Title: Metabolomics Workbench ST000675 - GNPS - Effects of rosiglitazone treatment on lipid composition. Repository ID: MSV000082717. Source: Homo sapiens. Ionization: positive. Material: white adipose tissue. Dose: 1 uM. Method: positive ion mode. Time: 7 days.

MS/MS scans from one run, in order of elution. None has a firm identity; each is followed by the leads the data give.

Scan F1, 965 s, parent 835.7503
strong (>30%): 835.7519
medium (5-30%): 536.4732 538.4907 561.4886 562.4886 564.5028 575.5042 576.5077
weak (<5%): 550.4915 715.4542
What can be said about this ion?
Ion formula probably C52H100NO6+. What was isolated is the M+1 isotope of that ion.

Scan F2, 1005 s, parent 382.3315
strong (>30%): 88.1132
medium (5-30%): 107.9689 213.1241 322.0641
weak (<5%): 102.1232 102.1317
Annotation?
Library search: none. Ranked ion formulas (unconfirmed): C23H44NO3+ (score 0.48, explains 41%). Low-mass fragments fit 88.1132 C5H14N+.

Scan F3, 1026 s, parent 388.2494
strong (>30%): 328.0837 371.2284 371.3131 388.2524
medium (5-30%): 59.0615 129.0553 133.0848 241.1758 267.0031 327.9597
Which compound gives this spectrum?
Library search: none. No confident formula. Low-mass fragments fit 129.0553 C6H9O3+, 59.0615 C2H7N2+.

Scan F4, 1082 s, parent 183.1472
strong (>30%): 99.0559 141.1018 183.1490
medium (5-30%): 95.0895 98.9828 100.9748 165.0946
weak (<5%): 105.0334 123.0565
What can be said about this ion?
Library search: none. No confident formula. Neutral losses: C3H6 to 141.1018.

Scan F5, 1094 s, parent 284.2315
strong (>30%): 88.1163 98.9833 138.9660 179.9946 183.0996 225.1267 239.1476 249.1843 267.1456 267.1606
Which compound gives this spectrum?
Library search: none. No confident formula.

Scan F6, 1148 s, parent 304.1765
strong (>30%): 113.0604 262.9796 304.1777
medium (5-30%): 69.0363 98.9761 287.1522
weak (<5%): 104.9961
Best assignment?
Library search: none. No confident formula. Neutral losses: NH3 to 287.1522. Low-mass fragments fit 113.0604 C6H9O2+.
